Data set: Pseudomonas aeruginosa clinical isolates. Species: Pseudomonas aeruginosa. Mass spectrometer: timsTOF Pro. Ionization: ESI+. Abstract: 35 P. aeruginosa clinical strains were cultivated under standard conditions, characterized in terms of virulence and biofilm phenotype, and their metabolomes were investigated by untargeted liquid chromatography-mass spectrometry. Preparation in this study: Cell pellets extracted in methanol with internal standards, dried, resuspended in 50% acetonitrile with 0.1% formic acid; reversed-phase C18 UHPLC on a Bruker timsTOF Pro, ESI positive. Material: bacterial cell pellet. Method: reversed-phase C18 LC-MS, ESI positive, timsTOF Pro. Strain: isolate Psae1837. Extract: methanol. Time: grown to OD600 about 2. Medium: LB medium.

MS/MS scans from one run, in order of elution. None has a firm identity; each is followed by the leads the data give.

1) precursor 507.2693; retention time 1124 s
85.0990	13
176.9928	55	C3H7NaO5P+
195.0032	87	C3H9NaO6P+
238.1398	14
269.0379	16
313.2729	25	C19H37O3+ (C3H8NaO6P lost)
314.2781	17
415.2239	14
489.2545	13
507.2697	100	C22H45NaO9P+ (precursor)
-> Probably LPG 16:0, C22H45O9P, as [M+Na]+.

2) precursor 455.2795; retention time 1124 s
95.0857	27	C7H11+
107.0838	12
121.1029	14
136.0522	12	C8H8O2+•
137.0596	19	C8H9O2+
154.0622	24	C8H10O3+•
187.1477	15	C14H19+
197.0813	100	C10H13O4+
219.1023	13	C13H15O3+
237.1120	16	C13H17O4+
-> Best ion formula, uncertain: C28H39O5+.

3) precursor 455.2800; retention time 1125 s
71.0483	11	C4H7O+
81.0690	16	C6H9+
105.0697	8	C8H9+
137.0975	11
147.1127	9
154.0638	12
169.0843	7
197.0814	100	C10H13O4+
237.1122	8	C13H17O4+
251.1268	10
-> Best ion formula, uncertain: C28H39O5+.

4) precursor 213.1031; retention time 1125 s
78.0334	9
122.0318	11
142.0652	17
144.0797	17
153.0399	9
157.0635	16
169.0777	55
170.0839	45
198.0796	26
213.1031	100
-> The ion is C13H13N2O+. This scan alone may not settle the call.

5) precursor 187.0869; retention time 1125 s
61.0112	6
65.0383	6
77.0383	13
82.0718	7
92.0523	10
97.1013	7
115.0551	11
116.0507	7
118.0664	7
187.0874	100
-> The ion is C11H11N2O+.

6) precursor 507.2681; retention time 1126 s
57.0703	21	C4H9+
71.0868	14
115.0343	19
120.9689	12	C2H2O4P+
176.9920	27	C3H7NaO5P+
195.0033	89	C3H9NaO6P+
269.0396	30
313.2750	24	C19H37O3+ (C3H8NaO6P lost)
415.2243	25
507.2708	100	C22H45NaO9P+ (precursor)
-> Tentatively the lipid LPG 16:0 (C22H45O9P, [M+Na]+).

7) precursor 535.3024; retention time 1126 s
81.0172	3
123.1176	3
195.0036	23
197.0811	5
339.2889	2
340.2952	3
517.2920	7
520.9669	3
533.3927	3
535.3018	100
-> Losses from the precursor: H2O to 517.2920. Fragments with one fitting formula: 123.1176 C9H15+.

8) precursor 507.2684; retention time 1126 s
107.9680	16
176.9910	33
195.0037	100	C3H9NaO6P+
240.1752	13
313.2750	66	C19H37O3+ (C3H8NaO6P lost)
314.2802	14
330.9062	18
415.2231	38
489.2626	13
507.2700	78	C22H45NaO9P+ (precursor)
-> Probably LPG 16:0, C22H45O9P, as [M+Na]+.
